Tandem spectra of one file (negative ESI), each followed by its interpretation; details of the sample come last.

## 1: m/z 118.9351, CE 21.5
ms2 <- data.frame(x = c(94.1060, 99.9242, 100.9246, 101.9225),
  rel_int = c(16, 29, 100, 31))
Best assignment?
Reads as inorganic or metal-containing ion. A better scan would help confirm this. The spectrum may be mixed. tR 6.7 min.

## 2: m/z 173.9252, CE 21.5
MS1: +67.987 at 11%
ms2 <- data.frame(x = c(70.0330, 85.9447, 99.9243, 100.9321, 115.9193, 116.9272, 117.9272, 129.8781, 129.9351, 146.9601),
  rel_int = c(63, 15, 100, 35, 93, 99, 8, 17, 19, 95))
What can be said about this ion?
Reads as inorganic or metal-containing ion. tR 6.8 min.

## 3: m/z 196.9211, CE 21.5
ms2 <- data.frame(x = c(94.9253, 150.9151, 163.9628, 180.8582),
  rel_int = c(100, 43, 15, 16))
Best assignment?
Reads as inorganic or metal-containing ion. A better scan would help confirm this. tR 6.8 min.

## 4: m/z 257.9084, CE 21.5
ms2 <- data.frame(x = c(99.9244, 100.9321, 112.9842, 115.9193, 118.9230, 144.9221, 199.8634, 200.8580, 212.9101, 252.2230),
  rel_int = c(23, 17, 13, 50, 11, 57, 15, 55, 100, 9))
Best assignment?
Reads as inorganic or metal-containing ion. tR 6.8 min.

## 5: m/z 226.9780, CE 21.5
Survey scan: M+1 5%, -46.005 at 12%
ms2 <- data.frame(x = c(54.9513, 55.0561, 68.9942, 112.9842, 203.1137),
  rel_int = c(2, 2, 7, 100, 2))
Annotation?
Reads as inorganic or metal-containing ion. tR 6.8 min.

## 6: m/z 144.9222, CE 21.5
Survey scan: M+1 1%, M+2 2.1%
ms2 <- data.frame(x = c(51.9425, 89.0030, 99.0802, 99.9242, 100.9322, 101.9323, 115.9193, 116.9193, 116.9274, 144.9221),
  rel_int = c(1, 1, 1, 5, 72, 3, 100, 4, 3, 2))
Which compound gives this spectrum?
Reads as inorganic or metal-containing ion. tR 6.8 min.

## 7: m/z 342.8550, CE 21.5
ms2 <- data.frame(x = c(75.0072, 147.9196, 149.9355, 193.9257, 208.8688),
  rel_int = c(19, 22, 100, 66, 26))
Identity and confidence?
Reads as inorganic or metal-containing ion. tR 6.8 min.

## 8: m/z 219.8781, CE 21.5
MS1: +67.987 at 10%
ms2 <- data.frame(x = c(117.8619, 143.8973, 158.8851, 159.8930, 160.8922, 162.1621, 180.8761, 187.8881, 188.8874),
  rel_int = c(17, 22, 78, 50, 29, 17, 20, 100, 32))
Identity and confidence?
Reads as inorganic or metal-containing ion. tR 6.8 min.

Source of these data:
Source: Solanum lycopersicum
Instrument: Thermo Q Exactive Plus Orbitrap
Preparation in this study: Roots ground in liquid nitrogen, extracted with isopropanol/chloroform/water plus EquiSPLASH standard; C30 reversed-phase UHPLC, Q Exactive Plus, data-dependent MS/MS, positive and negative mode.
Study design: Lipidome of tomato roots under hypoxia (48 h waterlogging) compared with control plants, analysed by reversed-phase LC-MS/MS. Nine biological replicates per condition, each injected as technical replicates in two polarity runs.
Method: C30 reversed phase, negative mode
Treatment: hypoxia (48 h waterlogging)
Extract: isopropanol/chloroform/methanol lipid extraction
Strain: Moneymaker
Material: roots
Title: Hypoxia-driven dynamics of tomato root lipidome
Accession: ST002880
